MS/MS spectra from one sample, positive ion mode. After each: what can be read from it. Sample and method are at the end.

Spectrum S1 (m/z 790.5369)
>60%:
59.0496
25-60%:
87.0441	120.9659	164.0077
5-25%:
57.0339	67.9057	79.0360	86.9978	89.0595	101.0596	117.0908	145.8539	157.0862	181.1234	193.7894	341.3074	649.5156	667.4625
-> Ion formula probably C45H77NO8P+. A better scan would help confirm this. Estimated probability 0.77. Eluted at 9.2 min.
Peak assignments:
157.0862 C8H13O3+
117.0908 C6H13O2+
101.0596 C5H9O2+
87.0441 C4H7O2+
59.0496 C3H7O+
57.0339 C3H5O+

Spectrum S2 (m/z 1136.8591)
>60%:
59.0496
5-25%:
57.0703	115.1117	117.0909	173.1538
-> Small ions: 173.1538 C10H21O2+, 117.0909 C6H13O2+, 115.1117 C7H15O+, 59.0496 C3H7O+, 57.0703 C4H9+. Eluted at 9.3 min.

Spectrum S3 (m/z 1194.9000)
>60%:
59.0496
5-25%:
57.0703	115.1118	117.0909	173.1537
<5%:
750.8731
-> Small ions: 173.1537 C10H21O2+, 115.1118 C7H15O+, 59.0496 C3H7O+, 57.0703 C4H9+. Eluted at 9.5 min.

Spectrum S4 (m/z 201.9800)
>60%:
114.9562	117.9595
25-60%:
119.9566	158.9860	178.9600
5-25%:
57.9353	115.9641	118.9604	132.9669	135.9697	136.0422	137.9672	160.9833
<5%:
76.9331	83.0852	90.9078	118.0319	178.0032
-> Reads as inorganic or metal-containing ion. Estimated probability 0.80. Eluted at 9.7 min.

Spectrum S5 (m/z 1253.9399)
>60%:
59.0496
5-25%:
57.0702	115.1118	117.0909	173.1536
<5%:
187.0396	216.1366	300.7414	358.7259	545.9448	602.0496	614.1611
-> Small ions: 115.1118 C7H15O+, 59.0496 C3H7O+, 57.0702 C4H9+. Eluted at 9.7 min.

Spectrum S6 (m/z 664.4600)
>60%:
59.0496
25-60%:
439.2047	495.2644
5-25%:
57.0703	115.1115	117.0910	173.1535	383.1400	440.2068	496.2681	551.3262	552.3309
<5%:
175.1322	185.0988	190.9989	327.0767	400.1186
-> Candidate ion formulas, none certain: C32H67NNaO11+ (75% of fragment height). Small ions: 117.0910 C6H13O2+, 59.0496 C3H7O+, 57.0703 C4H9+. Eluted at 9.7 min.

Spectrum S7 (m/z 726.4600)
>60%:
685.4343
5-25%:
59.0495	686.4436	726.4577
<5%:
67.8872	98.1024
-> Candidate ion formulas, none certain: C35H68NO14+ (83% of fragment height). Small ions: 59.0495 C3H7O+. Eluted at 10.7 min.

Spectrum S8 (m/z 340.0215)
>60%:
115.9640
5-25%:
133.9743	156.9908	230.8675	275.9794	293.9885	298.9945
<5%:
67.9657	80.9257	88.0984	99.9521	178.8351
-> Reads as inorganic or metal-containing ion. Estimated probability 0.80. Eluted at 11.5 min.

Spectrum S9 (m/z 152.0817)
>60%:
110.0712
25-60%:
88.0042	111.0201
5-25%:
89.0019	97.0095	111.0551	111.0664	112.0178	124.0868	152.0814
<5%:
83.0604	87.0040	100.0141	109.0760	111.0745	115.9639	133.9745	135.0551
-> Ion formula C7H10N3O+; adduct and structure open. A better scan would help confirm this. Estimated probability 0.96. Eluted at 11.7 min.
Peak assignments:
152.0814 C7H10N3O+ precursor
135.0551 C7H7N2O+ (NH3 lost)
124.0868 C6H10N3+ (CO lost)
111.0551 C5H7N2O+ (C2H3N lost)
110.0712 C5H8N3+ (C2H2O lost)
83.0604 C4H7N2+ (C3H3NO lost)

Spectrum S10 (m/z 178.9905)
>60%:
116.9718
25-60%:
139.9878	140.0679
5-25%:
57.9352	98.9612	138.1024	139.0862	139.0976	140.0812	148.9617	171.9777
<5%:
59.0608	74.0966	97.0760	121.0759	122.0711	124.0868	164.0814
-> Reads as inorganic or metal-containing ion. Estimated probability 0.80. Eluted at 11.8 min.

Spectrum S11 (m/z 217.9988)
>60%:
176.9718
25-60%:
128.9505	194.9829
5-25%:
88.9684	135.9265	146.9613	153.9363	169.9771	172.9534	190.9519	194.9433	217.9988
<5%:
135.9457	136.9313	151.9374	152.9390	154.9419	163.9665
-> Reads as inorganic or metal-containing ion. Estimated probability 0.80. Eluted at 12.2 min.

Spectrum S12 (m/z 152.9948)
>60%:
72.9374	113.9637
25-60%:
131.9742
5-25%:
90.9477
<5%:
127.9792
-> Reads as inorganic or metal-containing ion. Estimated probability 0.80. Eluted at 12.4 min.

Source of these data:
MS platform: Q Exactive
Method: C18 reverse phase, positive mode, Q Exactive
Run type: blank
Study: ONR Primary - plasma
MassIVE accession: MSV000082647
